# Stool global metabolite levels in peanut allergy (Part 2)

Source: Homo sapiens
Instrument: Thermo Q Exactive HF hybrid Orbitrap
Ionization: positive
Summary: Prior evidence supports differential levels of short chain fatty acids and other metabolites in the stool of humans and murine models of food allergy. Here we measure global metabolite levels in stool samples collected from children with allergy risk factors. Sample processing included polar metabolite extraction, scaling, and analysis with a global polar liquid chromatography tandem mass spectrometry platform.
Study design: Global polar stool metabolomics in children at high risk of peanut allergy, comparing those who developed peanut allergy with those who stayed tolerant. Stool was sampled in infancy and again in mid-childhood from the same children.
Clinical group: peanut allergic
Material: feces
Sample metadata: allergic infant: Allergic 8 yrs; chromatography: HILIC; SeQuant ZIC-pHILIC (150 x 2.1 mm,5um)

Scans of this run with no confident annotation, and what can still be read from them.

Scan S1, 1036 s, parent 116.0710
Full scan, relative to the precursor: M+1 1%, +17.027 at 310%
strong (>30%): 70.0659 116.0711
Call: Ion C5H10NO2+, likely [M+H]+ of C5H9NO2; structure open. Class: Carboxylic acids and derivatives.
Fragment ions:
m/z 70.0659 C4H8N+ (CH2O2 lost)
m/z 116.0711 C5H10NO2+ precursor
Candidates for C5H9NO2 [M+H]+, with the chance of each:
Proline, O=C(O)C1CCCN1 0.33
Allylglycine, C=CCC(N)C(=O)O 0.03
none of these 0.64

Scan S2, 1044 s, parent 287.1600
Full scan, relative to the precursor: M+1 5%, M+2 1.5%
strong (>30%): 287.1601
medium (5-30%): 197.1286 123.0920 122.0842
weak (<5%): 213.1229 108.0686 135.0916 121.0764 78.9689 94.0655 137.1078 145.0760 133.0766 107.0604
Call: Ranked ion formulas (unconfirmed): C13H23N2O5+ (score 0.64, explains 84%). Top candidate: [M+H]+ of C13H22N2O5. Under C13H23N2O5+: peaks explained: 213.1229 C10H17N2O3+, 197.1286 C10H17N2O2+, 145.0760 C9H9N2+, 137.1078 C8H13N2+, 135.0916 C8H11N2+, 133.0766 C8H9N2+, 123.0920 C7H11N2+, 121.0764 C7H9N2+, 107.0604 C6H7N2+, 94.0655 C6H8N+.

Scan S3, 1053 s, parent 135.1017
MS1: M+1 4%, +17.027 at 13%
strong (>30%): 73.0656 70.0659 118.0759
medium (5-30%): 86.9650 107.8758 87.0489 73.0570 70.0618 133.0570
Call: Mass differences fit NH3 to 118.0759. Low-mass fragments fit 73.0656 C4H9O+, 70.0659 C4H8N+. Possible markers: 70.0659 (proline immonium).

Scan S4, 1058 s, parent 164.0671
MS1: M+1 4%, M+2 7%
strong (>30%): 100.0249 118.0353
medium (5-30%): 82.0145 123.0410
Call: Likely magnesium adduct ion: MgC6H10N3O+.

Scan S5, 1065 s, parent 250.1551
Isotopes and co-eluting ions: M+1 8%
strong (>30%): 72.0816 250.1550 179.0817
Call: Ion formula probably C13H20N3O2+.
Fragment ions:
m/z 72.0816 C4H10N+
m/z 179.0817 C9H11N2O2+ (C4H9N lost)
m/z 250.1550 C13H20N3O2+ precursor

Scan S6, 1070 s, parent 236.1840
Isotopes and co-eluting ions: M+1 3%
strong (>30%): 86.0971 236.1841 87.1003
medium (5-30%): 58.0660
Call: Ion C14H23N2O+, likely [M+H]+ of C14H22N2O; structure open. What was isolated is the M+1 isotope of that ion.

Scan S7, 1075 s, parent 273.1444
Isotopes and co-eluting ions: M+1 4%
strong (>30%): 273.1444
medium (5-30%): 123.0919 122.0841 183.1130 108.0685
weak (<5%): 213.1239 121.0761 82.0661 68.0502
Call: Ion formula probably C12H21N2O5+.
Fragment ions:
m/z 68.0502 C4H6N+
m/z 82.0661 C5H8N+
m/z 108.0685 C6H8N2+•
m/z 121.0761 C7H9N2+
m/z 122.0841 C7H10N2+•
m/z 123.0919 C7H11N2+
m/z 183.1130 C9H15N2O2+ (C3H6O3 lost)
m/z 213.1239 C10H17N2O3+ (C2H4O2 lost)
m/z 273.1444 C12H21N2O5+ precursor

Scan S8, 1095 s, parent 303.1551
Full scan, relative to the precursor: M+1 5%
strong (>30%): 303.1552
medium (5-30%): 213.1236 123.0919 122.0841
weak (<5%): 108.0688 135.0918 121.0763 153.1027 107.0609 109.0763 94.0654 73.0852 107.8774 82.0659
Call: Ion formula probably C13H23N2O6+.
Fragment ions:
m/z 82.0659 C5H8N+
m/z 94.0654 C6H8N+
m/z 107.0609 C6H7N2+
m/z 108.0688 C6H8N2+•
m/z 109.0763 C6H9N2+
m/z 121.0763 C7H9N2+
m/z 122.0841 C7H10N2+•
m/z 123.0919 C7H11N2+
m/z 135.0918 C8H11N2+
m/z 153.1027 C8H13N2O+
m/z 213.1236 C10H17N2O3+ (C3H6O3 lost)
m/z 303.1552 C13H23N2O6+ precursor
Candidates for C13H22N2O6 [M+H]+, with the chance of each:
CC(c1cnc(CC(O)C(O)CO)cn1)C(O)C(O)CO 0.21
CC(C(O)CO)C(O)c1cnc(CC(O)C(O)CO)cn1 0.07
CC(Cc1cnc(C(O)C(O)C(O)CO)cn1)C(O)CO 0.06
none of these 0.66
